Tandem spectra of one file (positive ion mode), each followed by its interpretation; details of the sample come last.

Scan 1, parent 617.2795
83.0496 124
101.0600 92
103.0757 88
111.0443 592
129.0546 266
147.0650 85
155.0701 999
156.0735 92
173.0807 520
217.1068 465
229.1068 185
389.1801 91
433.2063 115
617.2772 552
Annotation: Tentative composition C27H46NaO14+. This ion alone may not settle the call. Elutes at 4.4 min.

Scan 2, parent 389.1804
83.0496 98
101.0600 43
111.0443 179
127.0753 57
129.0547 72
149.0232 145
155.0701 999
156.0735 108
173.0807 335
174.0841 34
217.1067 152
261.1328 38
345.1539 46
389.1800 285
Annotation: [M+H]+ of C18H28O9; a weak lead is 1,4,7,14,17-pentaoxacyclotricosane-8,13,18,23-tetrone, O=C1CCCCC(=O)OCCOC(=O)CCCCC(=O)OCCOCCO1 or something close to it. Elutes at 4.4 min.
Structure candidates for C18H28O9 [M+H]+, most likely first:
1,4,7,14,17-pentaoxacyclotricosane-8,13,18,23-tetrone, O=C1CCCCC(=O)OCCOC(=O)CCCCC(=O)OCCOCCO1: 38%
not listed: 62%

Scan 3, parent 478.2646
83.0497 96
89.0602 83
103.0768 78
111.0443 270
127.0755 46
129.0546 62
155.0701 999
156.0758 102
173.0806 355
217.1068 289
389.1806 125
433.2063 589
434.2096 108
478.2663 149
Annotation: Likely formula C22H36O10 ([M+NH4]+, ion C22H40NO10+). This scan alone may not settle the call. Elutes at 4.4 min.

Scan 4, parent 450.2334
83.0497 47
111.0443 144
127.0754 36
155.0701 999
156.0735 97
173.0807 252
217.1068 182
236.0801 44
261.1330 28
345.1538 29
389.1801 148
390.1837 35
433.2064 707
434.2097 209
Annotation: Likely 1,4,7,14,17,20-hexaoxacyclohexacosane-8,13,21,26-tetrone, O=C1CCCCC(=O)OCCOCCOC(=O)CCCCC(=O)OCCOCCO1 (C20H32O10, [M+NH4]+). Class: Carboxylic acids and derivatives. Elutes at 4.5 min.
Structure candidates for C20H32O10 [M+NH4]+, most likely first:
1,4,7,14,17,20-hexaoxacyclohexacosane-8,13,21,26-tetrone, O=C1CCCCC(=O)OCCOCCOC(=O)CCCCC(=O)OCCOCCO1: 74%
not listed: 26%

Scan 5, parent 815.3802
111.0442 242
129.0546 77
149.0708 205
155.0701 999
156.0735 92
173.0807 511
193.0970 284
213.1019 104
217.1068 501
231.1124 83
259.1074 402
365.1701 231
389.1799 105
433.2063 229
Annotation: Low-mass fragments fit 111.0442 C6H7O2+. No formula scored well. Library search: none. Elutes at 4.5 min.

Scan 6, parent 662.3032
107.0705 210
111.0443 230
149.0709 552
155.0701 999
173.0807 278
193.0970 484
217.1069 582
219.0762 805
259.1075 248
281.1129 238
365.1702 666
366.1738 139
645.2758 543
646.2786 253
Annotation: Tentative composition C31H44N5O11+. Elutes at 4.5 min.

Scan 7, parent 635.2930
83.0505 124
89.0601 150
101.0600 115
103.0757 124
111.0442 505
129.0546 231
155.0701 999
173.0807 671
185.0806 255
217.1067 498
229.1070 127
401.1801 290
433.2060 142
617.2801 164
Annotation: Tentative composition C29H47O15+. Elutes at 4.5 min.

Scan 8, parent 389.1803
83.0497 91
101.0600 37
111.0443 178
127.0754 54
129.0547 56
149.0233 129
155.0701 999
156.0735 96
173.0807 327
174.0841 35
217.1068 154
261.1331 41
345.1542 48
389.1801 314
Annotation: Tentative composition C18H29O9+. Possibly formed in the source. Elutes at 4.5 min.

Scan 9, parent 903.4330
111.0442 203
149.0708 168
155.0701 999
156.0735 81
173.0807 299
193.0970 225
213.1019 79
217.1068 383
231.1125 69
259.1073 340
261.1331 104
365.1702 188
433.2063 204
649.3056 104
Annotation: Low-mass fragments fit 111.0442 C6H7O2+. No formula scored well. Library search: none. Elutes at 4.5 min.

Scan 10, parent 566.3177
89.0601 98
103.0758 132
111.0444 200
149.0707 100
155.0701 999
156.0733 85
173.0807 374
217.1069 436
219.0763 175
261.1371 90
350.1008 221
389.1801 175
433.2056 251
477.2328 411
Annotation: Low-mass fragments fit 111.0444 C6H7O2+, 103.0758 C5H11O2+, 89.0601 C4H9O2+. No formula scored well. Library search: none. Elutes at 4.5 min.

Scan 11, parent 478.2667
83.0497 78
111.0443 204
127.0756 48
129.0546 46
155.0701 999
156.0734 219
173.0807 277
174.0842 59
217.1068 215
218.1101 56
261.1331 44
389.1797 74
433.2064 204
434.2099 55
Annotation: Likely formula C22H36O10 ([M+NH4]+, ion C22H40NO10+). This scan alone may not settle the call. Elutes at 4.5 min.

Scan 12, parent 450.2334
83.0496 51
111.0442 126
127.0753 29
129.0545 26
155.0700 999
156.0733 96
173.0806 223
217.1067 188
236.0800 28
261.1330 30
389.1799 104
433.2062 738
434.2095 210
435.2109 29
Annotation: Likely 1,4,7,14,17,20-hexaoxacyclohexacosane-8,13,21,26-tetrone, O=C1CCCCC(=O)OCCOCCOC(=O)CCCCC(=O)OCCOCCO1 (C20H32O10, [M+NH4]+). Class: Carboxylic acids and derivatives. Elutes at 4.6 min.
Structure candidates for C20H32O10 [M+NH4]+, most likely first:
1,4,7,14,17,20-hexaoxacyclohexacosane-8,13,21,26-tetrone, O=C1CCCCC(=O)OCCOCCOC(=O)CCCCC(=O)OCCOCCO1: 74%
not listed: 26%

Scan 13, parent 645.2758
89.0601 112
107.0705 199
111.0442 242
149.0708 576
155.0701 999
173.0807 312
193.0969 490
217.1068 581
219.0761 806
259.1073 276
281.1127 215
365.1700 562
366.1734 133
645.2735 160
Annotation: Low-mass fragments fit 111.0442 C6H7O2+, 107.0705 C4H11O3+, 89.0601 C4H9O2+. No formula scored well. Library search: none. Elutes at 4.6 min.

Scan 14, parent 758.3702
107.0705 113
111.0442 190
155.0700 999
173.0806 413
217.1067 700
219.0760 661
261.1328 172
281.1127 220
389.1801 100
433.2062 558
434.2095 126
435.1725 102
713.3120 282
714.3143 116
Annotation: Mass differences fit C2H7N to 713.3120. Low-mass fragments fit 111.0442 C6H7O2+, 107.0705 C4H11O3+. No formula scored well. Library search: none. Elutes at 4.6 min.

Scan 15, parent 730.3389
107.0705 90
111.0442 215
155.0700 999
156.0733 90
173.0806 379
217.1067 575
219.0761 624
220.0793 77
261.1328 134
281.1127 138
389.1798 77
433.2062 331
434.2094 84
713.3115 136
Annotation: Low-mass fragments fit 111.0442 C6H7O2+, 107.0705 C4H11O3+. No formula scored well. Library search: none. Elutes at 4.6 min.

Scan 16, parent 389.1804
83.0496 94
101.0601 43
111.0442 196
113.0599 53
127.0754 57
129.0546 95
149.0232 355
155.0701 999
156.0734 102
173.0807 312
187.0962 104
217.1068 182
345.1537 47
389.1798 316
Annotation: Tentatively 1,4,7,14,17-pentaoxacyclotricosane-8,13,18,23-tetrone, O=C1CCCCC(=O)OCCOC(=O)CCCCC(=O)OCCOCCO1 (C18H28O9, [M+H]+). Elutes at 4.6 min.
Structure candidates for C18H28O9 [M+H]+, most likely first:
1,4,7,14,17-pentaoxacyclotricosane-8,13,18,23-tetrone, O=C1CCCCC(=O)OCCOC(=O)CCCCC(=O)OCCOCCO1: 65%
not listed: 35%

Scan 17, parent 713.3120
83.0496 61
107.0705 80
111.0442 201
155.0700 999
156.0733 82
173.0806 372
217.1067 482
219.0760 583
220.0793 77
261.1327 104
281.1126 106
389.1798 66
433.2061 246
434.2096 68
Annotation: Low-mass fragments fit 111.0442 C6H7O2+, 107.0705 C4H11O3+, 83.0496 C5H7O+. No formula scored well. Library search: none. Elutes at 4.6 min.

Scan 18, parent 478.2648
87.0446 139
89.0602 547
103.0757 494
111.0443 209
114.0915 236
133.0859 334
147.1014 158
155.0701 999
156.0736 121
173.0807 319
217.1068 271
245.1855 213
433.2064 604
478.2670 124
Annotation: Ion formula C22H40NO10+; adduct and structure open. This scan alone may not settle the call. Elutes at 4.6 min.

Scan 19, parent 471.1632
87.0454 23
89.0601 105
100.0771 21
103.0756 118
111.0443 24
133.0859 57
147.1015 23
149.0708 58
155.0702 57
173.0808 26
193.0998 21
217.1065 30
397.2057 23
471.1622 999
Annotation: Tentative composition C20H32KO10+. Elutes at 4.6 min.
Structure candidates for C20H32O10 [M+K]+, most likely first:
1,4,7,14,17,20-hexaoxacyclohexacosane-8,13,21,26-tetrone, O=C1CCCCC(=O)OCCOCCOC(=O)CCCCC(=O)OCCOCCO1: 49%
not listed: 51%

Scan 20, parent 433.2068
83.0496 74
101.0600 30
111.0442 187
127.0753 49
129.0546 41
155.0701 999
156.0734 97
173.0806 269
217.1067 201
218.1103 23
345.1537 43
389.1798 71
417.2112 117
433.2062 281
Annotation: Tentatively 1,4,7,14,17,20-hexaoxacyclohexacosane-8,13,21,26-tetrone, O=C1CCCCC(=O)OCCOCCOC(=O)CCCCC(=O)OCCOCCO1 (C20H32O10, [M+H]+). Class: Carboxylic acids and derivatives. Elutes at 4.6 min.
Structure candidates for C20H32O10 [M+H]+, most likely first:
1,4,7,14,17,20-hexaoxacyclohexacosane-8,13,21,26-tetrone, O=C1CCCCC(=O)OCCOCCOC(=O)CCCCC(=O)OCCOCCO1: 67%
not listed: 33%

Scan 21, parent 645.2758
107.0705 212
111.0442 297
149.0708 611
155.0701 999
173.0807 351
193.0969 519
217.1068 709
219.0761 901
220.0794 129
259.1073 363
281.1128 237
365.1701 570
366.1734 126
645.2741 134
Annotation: Low-mass fragments fit 111.0442 C6H7O2+, 107.0705 C4H11O3+. No formula scored well. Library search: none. Elutes at 4.7 min.

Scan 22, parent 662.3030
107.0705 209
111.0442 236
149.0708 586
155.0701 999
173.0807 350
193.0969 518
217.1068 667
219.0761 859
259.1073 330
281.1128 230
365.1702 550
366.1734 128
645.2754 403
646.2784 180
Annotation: Tentative composition C31H44N5O11+. Elutes at 4.7 min.

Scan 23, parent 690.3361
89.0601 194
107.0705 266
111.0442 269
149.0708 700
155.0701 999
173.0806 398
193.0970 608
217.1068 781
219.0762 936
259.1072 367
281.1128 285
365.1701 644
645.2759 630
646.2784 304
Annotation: Low-mass fragments fit 111.0442 C6H7O2+, 107.0705 C4H11O3+, 89.0601 C4H9O2+. No formula scored well. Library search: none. Elutes at 4.7 min.

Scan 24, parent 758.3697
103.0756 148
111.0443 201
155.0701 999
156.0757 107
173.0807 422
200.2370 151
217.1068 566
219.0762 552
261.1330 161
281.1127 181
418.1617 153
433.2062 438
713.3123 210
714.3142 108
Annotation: Mass differences fit C2H7N to 713.3123. Low-mass fragments fit 111.0443 C6H7O2+, 103.0756 C5H11O2+. Tentative formulas, best first: C35H56N3O15+ (86% of fragment height). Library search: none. Elutes at 4.7 min.

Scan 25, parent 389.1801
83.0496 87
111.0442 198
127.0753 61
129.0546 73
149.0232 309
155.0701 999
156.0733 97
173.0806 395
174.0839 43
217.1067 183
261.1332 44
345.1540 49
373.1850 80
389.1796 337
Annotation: Tentatively 1,4,7,14,17-pentaoxacyclotricosane-8,13,18,23-tetrone, O=C1CCCCC(=O)OCCOC(=O)CCCCC(=O)OCCOCCO1 (C18H28O9, [M+H]+). Elutes at 4.7 min.
Structure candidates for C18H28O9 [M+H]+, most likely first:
1,4,7,14,17-pentaoxacyclotricosane-8,13,18,23-tetrone, O=C1CCCCC(=O)OCCOC(=O)CCCCC(=O)OCCOCCO1: 65%
not listed: 35%

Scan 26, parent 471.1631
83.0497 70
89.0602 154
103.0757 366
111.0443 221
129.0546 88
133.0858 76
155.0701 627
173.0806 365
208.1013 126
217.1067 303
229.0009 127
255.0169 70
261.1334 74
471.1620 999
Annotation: Tentative composition C20H32KO10+. Elutes at 4.7 min.
Structure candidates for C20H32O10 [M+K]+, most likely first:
1,4,7,14,17,20-hexaoxacyclohexacosane-8,13,21,26-tetrone, O=C1CCCCC(=O)OCCOCCOC(=O)CCCCC(=O)OCCOCCO1: 44%
not listed: 56%

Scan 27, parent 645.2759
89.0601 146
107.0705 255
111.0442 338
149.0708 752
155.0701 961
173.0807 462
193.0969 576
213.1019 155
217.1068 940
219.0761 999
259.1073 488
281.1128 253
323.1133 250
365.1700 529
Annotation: Low-mass fragments fit 111.0442 C6H7O2+, 107.0705 C4H11O3+, 89.0601 C4H9O2+. No formula scored well. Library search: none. Elutes at 4.8 min.

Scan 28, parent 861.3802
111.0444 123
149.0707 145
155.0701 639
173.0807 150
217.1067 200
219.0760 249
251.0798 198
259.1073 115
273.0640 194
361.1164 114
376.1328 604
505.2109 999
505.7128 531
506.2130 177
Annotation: Low-mass fragments fit 111.0444 C6H7O2+. No formula scored well. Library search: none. Elutes at 4.8 min.

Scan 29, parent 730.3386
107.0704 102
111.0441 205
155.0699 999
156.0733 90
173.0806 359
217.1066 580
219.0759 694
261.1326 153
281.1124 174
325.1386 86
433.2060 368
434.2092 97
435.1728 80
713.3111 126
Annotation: Low-mass fragments fit 111.0441 C6H7O2+, 107.0704 C4H11O3+. No formula scored well. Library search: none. Elutes at 4.8 min.

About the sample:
Organism or sample type: Homo sapiens
Acquired on: Q Exactive
Study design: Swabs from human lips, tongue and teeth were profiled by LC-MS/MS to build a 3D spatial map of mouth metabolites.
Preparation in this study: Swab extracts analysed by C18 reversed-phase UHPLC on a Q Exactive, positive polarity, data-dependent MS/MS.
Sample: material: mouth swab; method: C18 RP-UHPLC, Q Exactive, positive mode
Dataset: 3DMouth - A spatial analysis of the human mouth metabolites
